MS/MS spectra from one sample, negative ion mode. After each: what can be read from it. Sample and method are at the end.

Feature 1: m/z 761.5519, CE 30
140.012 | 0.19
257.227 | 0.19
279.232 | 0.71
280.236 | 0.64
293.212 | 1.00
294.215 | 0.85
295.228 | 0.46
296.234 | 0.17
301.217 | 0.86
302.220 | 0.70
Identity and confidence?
Tentatively the lipid PE O-36:2;O2 (C41H80NO9P, [M-H]-). What was isolated is the M+1 isotope of that ion. The spectrum may be mixed. RT 8.9 min.

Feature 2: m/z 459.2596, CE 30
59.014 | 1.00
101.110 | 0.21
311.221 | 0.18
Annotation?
Tentative composition C23H39O9-. This scan alone may not settle the call. The spectrum may be mixed. RT 8.9 min.
Fragment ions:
  59.014 C2H3O2-

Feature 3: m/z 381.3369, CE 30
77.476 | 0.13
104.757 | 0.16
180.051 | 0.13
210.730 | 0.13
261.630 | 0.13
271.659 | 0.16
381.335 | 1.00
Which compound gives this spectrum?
Tentative composition C24H45O3-. This scan alone may not settle the call. The spectrum may be mixed. RT 8.9 min.

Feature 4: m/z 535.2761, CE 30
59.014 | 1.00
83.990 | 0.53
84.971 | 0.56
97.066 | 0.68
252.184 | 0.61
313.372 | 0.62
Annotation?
Tentative composition C25H43O12-. Another ion of the same compound would help confirm this. Much of the strong signal is not assigned to this ion. RT 8.9 min.

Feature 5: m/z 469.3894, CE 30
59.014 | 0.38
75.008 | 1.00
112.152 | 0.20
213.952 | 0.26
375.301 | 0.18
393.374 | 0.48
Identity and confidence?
Formula candidates: C28H53O5-, score 0.85. Under C28H53O5-: fragment formulas: 393.374 C26H49O2-, 75.008 C2H3O3-, 59.014 C2H3O2-. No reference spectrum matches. The spectrum may be mixed. RT 8.9 min.

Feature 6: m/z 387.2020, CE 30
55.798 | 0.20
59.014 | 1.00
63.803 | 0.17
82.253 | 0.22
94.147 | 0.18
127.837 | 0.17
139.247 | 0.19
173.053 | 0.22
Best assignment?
Tentative composition C19H31O8-. Much of the strong signal is not assigned to this ion. The spectrum may be mixed. RT 8.9 min.

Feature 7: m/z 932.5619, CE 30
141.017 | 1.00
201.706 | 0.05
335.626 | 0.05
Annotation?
Tentative composition C49H84NNaO12P-. Another ion of the same compound would help confirm this. RT 8.9 min.
Fragment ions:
  141.017 C4H6NaO4-

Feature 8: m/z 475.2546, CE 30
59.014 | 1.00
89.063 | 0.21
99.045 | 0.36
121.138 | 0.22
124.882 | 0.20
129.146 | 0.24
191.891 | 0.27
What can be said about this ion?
Ion formula C23H39O10-; adduct and structure open. This scan alone may not settle the call. RT 8.9 min.
Fragment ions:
  59.014 C2H3O2-
  99.045 C5H7O2-

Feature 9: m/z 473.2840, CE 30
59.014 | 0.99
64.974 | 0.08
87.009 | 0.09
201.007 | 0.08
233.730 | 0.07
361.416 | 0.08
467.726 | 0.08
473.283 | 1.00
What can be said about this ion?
Formula: undetermined. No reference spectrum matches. The spectrum may be mixed. RT 8.9 min.

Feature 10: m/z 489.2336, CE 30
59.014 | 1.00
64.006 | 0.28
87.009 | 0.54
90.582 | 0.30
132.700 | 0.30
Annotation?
Tentative composition C23H37O11-. This scan alone may not settle the call. The spectrum may be mixed. RT 8.9 min.
Fragment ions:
  59.014 C2H3O2-
  87.009 C3H3O3-

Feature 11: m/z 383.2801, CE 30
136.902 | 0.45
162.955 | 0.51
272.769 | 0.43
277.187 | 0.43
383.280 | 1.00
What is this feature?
Tentative composition C22H39O5-. This scan alone may not settle the call. Much of the strong signal is not assigned to this ion. The spectrum may be mixed. RT 9.0 min.

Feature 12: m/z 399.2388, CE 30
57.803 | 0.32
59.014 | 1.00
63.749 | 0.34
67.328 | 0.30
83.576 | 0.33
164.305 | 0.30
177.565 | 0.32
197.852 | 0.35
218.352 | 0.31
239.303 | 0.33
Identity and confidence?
Tentative composition C21H35O7-. Much of the strong signal is not assigned to this ion. The spectrum may be mixed. RT 9.0 min.

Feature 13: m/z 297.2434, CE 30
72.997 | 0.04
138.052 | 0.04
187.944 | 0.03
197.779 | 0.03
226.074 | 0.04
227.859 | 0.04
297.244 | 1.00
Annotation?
Ion formula C18H33O3-; adduct and structure open. This scan alone may not settle the call. RT 9.0 min.

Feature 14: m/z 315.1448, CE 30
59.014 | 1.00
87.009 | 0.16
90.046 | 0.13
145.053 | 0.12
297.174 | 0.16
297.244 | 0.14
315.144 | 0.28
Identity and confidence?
Ion formula C15H23O7-; adduct and structure open. This scan alone may not settle the call. RT 9.0 min.
Fragment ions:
  59.014 C2H3O2-
  87.009 C3H3O3-
  315.144 precursor

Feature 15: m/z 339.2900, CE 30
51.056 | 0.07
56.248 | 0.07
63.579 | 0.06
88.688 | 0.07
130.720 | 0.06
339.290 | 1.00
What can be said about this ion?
Tentative composition C21H39O3-. This scan alone may not settle the call. The spectrum may be mixed. RT 9.0 min.

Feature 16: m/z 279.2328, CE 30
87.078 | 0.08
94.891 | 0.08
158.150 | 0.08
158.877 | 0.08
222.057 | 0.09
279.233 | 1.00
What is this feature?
Ion formula C18H31O2-; adduct and structure open. This scan alone may not settle the call. RT 9.0 min.

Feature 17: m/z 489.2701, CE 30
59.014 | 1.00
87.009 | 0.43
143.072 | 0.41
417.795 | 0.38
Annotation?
Tentative composition C24H41O10-. This scan alone may not settle the call. The spectrum may be mixed. RT 9.0 min.
Fragment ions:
  59.014 C2H3O2-
  87.009 C3H3O3-
  143.072 C7H11O3-

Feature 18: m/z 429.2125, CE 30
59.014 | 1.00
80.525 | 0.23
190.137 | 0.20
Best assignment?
Tentative composition C21H33O9-. This scan alone may not settle the call. The spectrum may be mixed. RT 9.0 min.
Fragment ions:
  59.014 C2H3O2-

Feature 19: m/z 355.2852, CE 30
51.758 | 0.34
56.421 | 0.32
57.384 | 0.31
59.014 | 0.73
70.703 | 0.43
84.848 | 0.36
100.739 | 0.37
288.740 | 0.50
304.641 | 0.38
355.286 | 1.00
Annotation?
Ion formula C21H39O4-; adduct and structure open. This scan alone may not settle the call. Much of the strong signal is not assigned to this ion. The spectrum may be mixed. RT 9.0 min.

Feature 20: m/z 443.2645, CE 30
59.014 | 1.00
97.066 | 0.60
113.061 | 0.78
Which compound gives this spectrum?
Tentative composition C23H39O8-. This scan alone may not settle the call. The spectrum may be mixed. RT 9.0 min.
Fragment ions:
  59.014 C2H3O2-
  97.066 C6H9O-
  113.061 C6H9O2-

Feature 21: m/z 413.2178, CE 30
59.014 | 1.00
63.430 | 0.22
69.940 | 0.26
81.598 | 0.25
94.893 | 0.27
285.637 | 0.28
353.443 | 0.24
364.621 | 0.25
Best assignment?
Tentative composition C21H33O8-. This scan alone may not settle the call. Much of the strong signal is not assigned to this ion. The spectrum may be mixed. RT 9.0 min.

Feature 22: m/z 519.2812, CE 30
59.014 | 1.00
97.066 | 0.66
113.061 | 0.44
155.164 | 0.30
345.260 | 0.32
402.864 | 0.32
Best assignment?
Tentative composition C25H43O11-. Another ion of the same compound would help confirm this. The spectrum may be mixed. RT 9.0 min.
Fragment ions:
  59.014 C2H3O2-
  97.066 C6H9O-
  113.061 C6H9O2-

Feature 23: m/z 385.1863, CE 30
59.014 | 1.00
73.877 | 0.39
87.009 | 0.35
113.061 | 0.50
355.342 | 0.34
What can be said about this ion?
Tentative composition C19H29O8-. This scan alone may not settle the call. The spectrum may be mixed. RT 9.0 min.
Fragment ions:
  59.014 C2H3O2-
  87.009 C3H3O3-
  113.061 C6H9O2-

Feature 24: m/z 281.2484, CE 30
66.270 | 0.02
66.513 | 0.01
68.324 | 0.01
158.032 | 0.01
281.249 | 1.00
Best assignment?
Tentative composition C18H33O2-. This scan alone may not settle the call. RT 9.0 min.

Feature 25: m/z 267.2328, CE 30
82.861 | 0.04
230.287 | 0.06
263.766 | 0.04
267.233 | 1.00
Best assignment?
Tentative composition C17H31O2-. This scan alone may not settle the call. RT 9.0 min.

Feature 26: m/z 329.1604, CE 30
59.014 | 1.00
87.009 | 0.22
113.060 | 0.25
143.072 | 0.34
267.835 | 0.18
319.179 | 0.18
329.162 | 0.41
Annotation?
Tentative composition C16H25O7-. This scan alone may not settle the call. RT 9.0 min.
Fragment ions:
  59.014 C2H3O2-
  87.009 C3H3O3-
  143.072 C7H11O3-
  329.162 precursor

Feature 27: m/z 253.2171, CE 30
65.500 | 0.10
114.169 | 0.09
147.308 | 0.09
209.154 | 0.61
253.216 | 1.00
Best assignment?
Likely formula C16H30O2 ([M-H]-, ion C16H29O2-). This scan alone may not settle the call. The spectrum may be mixed. RT 9.0 min.
Fragment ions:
  209.154 C13H21O2- (loss of C3H8)
  253.216 precursor

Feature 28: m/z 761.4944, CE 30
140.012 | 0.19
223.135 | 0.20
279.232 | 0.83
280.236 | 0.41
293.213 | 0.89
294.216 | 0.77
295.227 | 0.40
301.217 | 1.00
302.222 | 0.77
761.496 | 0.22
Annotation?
Likely the lipid PE 38:7 (C43H72NO8P, [M-H]-). What was isolated is the M+1 isotope of that ion. RT 9.0 min.

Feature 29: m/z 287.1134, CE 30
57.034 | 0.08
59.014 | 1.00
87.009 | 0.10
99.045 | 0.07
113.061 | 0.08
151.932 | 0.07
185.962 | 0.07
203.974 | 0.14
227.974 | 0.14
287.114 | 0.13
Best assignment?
Tentative composition C13H19O7-. The spectrum may be mixed. RT 9.0 min.
Fragment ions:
  57.034 C3H5O-
  59.014 C2H3O2-
  87.009 C3H3O3-
  99.045 C5H7O2-
  113.061 C6H9O2-
  287.114 precursor

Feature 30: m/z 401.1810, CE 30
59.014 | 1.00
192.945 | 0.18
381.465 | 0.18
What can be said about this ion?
Tentative composition C19H29O9-. This scan alone may not settle the call. The spectrum may be mixed. RT 9.0 min.
Fragment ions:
  59.014 C2H3O2-

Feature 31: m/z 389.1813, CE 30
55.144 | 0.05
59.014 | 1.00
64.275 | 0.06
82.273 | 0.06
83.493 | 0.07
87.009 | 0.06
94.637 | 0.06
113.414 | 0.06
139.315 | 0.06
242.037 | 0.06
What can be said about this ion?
Tentative composition C18H29O9-. The spectrum may be mixed. RT 9.0 min.
Fragment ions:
  59.014 C2H3O2-
  87.009 C3H3O3-

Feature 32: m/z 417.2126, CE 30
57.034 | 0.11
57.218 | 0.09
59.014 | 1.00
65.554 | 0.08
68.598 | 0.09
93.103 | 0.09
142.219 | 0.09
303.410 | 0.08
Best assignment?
Tentative composition C20H33O9-. The spectrum may be mixed. RT 9.0 min.
Fragment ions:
  57.034 C3H5O-
  59.014 C2H3O2-

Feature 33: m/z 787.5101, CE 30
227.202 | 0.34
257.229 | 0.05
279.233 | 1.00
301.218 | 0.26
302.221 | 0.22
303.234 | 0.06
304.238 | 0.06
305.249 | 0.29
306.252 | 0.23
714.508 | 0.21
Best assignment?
[M-H]- of PE 40:8, C45H74NO8P. What was isolated is the M+1 isotope of that ion. RT 9.0 min.

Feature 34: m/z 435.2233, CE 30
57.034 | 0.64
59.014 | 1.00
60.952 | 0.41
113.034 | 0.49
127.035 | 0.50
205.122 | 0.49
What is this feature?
Tentative composition C20H35O10-. This scan alone may not settle the call. RT 9.0 min.

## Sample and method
Organism: Caenorhabditis elegans
Mass spectrometer: Thermo Orbitrap ID-X Tribrid
Preparation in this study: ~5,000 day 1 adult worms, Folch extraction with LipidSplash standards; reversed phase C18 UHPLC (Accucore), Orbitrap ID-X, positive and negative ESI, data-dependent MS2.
Genotype: wild type
Material: whole worms (day 1 adults)
Medium: NGM plates with OP50, 51 mM NaCl
Time: day 1 adult
Method: negative mode lipidomics, C18
Data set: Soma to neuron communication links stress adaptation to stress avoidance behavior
